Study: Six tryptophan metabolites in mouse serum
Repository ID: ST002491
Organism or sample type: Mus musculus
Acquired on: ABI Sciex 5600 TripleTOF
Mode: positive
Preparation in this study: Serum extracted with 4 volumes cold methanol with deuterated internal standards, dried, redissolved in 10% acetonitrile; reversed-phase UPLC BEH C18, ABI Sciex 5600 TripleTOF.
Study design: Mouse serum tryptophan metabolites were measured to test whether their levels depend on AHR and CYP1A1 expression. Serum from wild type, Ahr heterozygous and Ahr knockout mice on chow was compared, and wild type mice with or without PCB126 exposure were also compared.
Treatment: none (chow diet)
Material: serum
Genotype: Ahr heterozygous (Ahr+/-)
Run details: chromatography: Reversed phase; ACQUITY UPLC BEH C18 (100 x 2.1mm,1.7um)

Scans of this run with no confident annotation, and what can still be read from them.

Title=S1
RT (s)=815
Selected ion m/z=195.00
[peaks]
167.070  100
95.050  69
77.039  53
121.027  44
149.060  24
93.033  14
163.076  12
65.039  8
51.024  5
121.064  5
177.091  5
No annotation.

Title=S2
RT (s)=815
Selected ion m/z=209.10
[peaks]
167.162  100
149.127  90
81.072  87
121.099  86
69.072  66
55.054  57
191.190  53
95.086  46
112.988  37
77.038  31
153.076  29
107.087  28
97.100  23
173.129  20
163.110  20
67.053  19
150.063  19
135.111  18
Reads as inorganic or metal-containing ion. A better scan would help confirm this. Confidence 0.78.

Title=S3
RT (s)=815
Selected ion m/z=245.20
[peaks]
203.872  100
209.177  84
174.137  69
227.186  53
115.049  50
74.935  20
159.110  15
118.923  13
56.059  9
Reads as inorganic or metal-containing ion. A better scan would help confirm this. Confidence 0.78.

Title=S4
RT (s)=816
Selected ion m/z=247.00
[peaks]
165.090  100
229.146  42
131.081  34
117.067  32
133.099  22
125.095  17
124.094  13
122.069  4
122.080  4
Reads as inorganic or metal-containing ion. A better scan would help confirm this. Confidence 0.78.

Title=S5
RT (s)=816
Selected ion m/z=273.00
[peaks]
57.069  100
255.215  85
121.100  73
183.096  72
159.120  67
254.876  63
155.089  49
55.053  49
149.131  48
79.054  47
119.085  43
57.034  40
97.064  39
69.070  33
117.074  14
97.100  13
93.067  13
Reads as inorganic or metal-containing ion. A better scan would help confirm this. Confidence 0.78.

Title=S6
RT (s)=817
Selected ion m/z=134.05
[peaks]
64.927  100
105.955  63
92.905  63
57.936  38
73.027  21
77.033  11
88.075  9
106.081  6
Reads as inorganic or metal-containing ion. Confidence 0.80.

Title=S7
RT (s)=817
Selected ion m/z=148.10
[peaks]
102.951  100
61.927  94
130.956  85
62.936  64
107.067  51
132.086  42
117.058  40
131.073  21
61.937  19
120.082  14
Reads as inorganic or metal-containing ion. Confidence 0.80.

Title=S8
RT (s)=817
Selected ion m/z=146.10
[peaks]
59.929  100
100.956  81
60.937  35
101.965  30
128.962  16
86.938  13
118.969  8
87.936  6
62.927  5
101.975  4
Reads as inorganic or metal-containing ion. Confidence 0.80.

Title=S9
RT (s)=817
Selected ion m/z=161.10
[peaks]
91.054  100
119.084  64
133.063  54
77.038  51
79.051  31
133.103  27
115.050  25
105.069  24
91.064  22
Not annotated.

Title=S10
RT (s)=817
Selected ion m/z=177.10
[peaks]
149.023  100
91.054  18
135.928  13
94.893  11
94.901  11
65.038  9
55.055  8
By mass alone: 65.038 C5H5+.

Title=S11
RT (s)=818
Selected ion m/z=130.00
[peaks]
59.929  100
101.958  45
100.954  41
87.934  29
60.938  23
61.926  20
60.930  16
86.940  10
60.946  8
Reads as inorganic or metal-containing ion. Confidence 0.80.

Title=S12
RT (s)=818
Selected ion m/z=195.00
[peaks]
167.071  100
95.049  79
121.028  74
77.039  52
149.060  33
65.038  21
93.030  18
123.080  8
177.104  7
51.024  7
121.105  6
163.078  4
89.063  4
Not annotated.

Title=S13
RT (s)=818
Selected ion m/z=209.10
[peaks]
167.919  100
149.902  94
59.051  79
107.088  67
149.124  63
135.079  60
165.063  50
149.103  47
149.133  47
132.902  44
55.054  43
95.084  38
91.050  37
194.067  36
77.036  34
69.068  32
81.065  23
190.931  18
Reads as inorganic or metal-containing ion. A better scan would help confirm this. Confidence 0.78.

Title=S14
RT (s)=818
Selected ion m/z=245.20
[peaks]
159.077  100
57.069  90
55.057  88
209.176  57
Reads as inorganic or metal-containing ion. A better scan would help confirm this. Confidence 0.78.

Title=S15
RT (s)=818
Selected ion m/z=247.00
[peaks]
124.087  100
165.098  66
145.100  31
Reads as inorganic or metal-containing ion. A better scan would help confirm this. Confidence 0.78.

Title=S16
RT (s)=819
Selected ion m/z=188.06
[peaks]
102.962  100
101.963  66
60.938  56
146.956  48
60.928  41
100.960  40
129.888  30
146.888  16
Reads as inorganic or metal-containing ion. A better scan would help confirm this. Confidence 0.78.

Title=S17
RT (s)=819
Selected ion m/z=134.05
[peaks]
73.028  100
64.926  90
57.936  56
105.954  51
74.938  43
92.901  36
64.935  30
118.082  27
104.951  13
Reads as inorganic or metal-containing ion. A better scan would help confirm this. Confidence 0.78.

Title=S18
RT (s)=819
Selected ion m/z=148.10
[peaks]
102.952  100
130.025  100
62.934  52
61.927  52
Reads as inorganic or metal-containing ion. Confidence 0.80.

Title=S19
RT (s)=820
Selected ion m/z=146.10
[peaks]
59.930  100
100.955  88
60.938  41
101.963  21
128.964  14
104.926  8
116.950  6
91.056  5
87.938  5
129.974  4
Reads as inorganic or metal-containing ion. Confidence 0.80.

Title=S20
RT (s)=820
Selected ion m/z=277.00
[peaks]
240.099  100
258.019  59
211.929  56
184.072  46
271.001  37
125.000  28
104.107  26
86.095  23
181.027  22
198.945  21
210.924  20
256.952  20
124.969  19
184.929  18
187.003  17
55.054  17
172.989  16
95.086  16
By mass alone: 55.054 C4H7+.

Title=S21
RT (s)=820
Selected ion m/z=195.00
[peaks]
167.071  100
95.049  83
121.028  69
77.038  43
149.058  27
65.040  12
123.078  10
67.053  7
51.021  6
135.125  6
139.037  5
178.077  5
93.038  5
Unknown.

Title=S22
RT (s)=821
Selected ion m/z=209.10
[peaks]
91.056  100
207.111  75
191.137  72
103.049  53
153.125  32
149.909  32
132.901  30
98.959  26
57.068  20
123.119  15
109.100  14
Reads as inorganic or metal-containing ion. A better scan would help confirm this. Confidence 0.78.

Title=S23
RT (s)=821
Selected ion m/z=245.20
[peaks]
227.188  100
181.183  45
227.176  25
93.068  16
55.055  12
Reads as inorganic or metal-containing ion. A better scan would help confirm this. Confidence 0.78.

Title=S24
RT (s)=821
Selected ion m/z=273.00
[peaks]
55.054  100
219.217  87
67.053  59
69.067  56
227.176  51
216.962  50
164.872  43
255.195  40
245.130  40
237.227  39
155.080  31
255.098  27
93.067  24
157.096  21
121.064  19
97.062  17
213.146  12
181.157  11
Reads as inorganic or metal-containing ion. A better scan would help confirm this. Confidence 0.78.

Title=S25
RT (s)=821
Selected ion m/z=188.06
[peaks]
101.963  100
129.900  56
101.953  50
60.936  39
Reads as inorganic or metal-containing ion. A better scan would help confirm this. Confidence 0.78.
